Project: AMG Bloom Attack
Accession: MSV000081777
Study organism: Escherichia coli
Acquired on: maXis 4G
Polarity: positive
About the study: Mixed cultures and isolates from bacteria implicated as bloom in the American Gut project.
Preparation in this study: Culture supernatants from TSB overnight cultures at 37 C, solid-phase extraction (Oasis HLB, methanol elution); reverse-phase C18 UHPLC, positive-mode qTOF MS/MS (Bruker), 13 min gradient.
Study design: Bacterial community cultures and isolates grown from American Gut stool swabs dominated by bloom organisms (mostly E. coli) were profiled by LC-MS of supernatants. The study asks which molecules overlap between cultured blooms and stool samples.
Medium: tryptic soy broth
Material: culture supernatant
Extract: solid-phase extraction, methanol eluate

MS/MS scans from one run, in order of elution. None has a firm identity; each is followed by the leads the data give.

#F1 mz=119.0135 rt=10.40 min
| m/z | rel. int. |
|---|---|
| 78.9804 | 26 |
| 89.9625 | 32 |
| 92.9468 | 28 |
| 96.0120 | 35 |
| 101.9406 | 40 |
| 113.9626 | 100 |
Reads as inorganic or metal-containing ion. This scan alone may not settle the call. (p = 0.70)

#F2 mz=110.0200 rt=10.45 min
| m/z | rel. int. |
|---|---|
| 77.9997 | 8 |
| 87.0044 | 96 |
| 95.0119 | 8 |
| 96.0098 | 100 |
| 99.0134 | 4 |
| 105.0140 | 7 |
Probably not a sample metabolite as such: magnesium adduct ion, MgC2H4N3O+. This scan alone may not settle the call. (p = 0.90)

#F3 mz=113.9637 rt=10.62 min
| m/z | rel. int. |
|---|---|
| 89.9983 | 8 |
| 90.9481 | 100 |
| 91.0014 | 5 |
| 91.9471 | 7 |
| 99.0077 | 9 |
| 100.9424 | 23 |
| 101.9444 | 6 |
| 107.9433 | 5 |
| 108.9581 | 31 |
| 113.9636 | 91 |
Probably not a sample metabolite as such: iron adduct ion, FeC2H4NO+. (p = 0.96)

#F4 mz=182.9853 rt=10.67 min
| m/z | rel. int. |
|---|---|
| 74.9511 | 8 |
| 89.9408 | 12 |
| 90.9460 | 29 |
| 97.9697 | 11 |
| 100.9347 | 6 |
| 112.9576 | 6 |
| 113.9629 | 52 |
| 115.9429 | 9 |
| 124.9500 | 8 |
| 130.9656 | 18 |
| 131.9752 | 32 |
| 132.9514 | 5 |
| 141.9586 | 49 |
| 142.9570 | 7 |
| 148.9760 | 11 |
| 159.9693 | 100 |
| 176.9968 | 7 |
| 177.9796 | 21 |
Reads as inorganic or metal-containing ion. (p = 0.80)

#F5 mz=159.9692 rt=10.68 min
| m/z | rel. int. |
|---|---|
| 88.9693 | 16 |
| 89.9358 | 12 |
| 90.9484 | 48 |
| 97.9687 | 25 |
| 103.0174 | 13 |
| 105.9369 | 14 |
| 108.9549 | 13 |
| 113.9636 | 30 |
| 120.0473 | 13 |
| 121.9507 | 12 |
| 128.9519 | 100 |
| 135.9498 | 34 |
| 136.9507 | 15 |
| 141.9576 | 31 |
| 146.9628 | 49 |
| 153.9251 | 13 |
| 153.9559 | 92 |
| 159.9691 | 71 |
Reads as inorganic or metal-containing ion. This scan alone may not settle the call. (p = 0.78)

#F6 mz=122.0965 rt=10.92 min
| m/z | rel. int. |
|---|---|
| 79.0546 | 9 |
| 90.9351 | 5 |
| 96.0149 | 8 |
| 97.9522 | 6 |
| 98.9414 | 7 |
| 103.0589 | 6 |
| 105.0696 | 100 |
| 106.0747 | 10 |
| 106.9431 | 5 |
The ion is C8H12N+. Class: Benzene and substituted derivatives. This scan alone may not settle the call. (p = 0.98).
Peak assignments: 79.0546 C6H7+ (loss of C2H5N); 105.0696 C8H9+ (loss of NH3)

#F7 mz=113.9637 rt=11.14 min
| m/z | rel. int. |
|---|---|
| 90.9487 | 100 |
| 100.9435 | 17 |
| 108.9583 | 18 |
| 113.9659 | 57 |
Probably not a sample metabolite as such: iron adduct ion, FeC2H4NO+. (p = 0.96)

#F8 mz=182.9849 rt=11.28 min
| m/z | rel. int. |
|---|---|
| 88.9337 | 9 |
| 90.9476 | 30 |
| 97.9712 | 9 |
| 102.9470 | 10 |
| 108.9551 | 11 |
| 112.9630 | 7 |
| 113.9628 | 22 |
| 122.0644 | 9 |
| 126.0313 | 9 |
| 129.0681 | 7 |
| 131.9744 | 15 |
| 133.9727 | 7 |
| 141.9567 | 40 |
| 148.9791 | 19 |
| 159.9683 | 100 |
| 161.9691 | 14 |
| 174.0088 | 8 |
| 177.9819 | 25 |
Reads as inorganic or metal-containing ion. (p = 0.80)

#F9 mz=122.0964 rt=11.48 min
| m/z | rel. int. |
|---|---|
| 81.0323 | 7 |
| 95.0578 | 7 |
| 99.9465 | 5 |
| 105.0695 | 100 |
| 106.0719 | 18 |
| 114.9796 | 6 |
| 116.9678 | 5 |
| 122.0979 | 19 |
The ion is C8H12N+. This scan alone may not settle the call. (p = 0.97).
Peak assignments: 105.0695 C8H9+ (loss of NH3)

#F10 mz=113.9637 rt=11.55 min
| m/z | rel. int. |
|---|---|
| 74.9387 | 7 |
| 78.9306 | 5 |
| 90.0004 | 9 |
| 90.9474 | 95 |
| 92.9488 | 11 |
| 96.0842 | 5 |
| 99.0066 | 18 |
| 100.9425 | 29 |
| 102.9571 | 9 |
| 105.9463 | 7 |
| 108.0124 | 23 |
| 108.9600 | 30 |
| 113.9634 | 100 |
Reads as inorganic or metal-containing ion. (p = 0.80)

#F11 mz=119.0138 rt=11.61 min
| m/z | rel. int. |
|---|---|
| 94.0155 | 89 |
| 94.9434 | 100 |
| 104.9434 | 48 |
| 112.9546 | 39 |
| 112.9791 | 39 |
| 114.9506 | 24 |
Reads as inorganic or metal-containing ion. This scan alone may not settle the call. (p = 0.76)

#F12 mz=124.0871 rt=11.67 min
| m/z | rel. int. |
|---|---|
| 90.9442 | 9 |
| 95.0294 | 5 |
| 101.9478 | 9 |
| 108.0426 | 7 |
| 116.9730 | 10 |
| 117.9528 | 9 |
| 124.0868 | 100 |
Tentative composition C6H10N3+. This scan alone may not settle the call.

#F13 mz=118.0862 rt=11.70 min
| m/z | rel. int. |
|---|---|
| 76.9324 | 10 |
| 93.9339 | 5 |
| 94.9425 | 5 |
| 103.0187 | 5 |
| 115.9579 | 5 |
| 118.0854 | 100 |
Tentative composition C5H12NO2+.

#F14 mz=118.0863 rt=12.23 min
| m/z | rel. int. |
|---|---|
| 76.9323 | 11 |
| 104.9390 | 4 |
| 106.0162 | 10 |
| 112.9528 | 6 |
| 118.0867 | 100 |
Tentative composition C5H12NO2+. This scan alone may not settle the call.

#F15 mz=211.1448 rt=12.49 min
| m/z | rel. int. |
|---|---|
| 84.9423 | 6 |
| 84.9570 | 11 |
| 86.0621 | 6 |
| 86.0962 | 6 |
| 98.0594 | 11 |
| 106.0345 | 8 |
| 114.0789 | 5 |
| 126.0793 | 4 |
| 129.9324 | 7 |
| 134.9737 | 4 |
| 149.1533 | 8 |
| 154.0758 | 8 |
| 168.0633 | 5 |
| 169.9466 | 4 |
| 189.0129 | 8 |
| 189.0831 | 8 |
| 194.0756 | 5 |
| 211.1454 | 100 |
The ion is C11H19N2O2+. This scan alone may not settle the call.

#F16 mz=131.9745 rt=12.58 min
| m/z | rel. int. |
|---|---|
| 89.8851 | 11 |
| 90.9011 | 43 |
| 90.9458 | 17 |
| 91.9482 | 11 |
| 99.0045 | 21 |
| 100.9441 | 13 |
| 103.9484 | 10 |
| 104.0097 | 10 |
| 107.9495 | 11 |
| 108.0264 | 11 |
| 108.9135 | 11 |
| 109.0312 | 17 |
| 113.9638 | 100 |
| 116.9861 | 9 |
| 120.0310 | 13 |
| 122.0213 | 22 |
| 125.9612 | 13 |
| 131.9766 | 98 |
Probably not a sample metabolite as such: iron adduct ion, FeC2H6NO2+. This scan alone may not settle the call. (p = 0.94)

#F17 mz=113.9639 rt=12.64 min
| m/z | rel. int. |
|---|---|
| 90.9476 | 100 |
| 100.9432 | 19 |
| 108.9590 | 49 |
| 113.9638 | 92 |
Probably not a sample metabolite as such: iron adduct ion, FeC2H4NO+. (p = 0.96)

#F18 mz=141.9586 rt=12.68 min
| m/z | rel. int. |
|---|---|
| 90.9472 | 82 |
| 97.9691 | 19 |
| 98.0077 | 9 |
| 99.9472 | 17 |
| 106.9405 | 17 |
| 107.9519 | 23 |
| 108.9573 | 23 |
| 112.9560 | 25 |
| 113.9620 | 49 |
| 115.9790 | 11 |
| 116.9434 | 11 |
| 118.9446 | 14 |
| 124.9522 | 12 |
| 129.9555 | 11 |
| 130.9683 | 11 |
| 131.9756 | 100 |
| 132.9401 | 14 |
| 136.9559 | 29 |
Reads as inorganic or metal-containing ion. (p = 0.80)

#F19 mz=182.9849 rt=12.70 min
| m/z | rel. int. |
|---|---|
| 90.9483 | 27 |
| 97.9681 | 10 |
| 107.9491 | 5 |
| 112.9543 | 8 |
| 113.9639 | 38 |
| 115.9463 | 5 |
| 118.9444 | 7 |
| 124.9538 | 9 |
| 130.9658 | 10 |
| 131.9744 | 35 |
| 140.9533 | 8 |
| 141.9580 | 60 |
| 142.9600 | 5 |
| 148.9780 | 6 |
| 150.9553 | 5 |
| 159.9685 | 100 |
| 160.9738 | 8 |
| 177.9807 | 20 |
Reads as inorganic or metal-containing ion. (p = 0.80)

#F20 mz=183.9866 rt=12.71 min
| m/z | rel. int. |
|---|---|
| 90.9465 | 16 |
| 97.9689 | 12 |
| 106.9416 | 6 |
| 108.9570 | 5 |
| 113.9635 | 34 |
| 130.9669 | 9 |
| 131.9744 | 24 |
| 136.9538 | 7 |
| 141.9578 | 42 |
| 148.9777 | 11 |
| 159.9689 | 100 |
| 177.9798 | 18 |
Reads as inorganic or metal-containing ion. (p = 0.80)

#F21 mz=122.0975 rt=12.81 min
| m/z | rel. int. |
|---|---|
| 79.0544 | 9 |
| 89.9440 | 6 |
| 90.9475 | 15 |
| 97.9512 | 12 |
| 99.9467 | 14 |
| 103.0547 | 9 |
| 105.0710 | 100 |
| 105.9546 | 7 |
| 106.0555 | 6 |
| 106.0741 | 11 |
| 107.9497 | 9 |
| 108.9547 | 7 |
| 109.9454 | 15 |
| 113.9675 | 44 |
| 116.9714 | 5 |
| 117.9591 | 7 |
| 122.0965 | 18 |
The ion is C8H12N+.

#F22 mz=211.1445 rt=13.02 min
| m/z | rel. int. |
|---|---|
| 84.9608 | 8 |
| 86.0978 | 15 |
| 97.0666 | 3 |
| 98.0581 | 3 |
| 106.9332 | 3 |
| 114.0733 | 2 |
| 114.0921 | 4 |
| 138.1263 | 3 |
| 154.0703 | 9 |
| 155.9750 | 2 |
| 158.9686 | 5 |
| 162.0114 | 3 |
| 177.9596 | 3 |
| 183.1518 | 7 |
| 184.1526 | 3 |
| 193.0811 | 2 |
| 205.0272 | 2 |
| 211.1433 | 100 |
Tentatively Cyclo(proline-leucine), CC(C)CC1NC(=O)C2CCCN2C1=O or a related isomer (C11H18N2O2, [M+H]+).
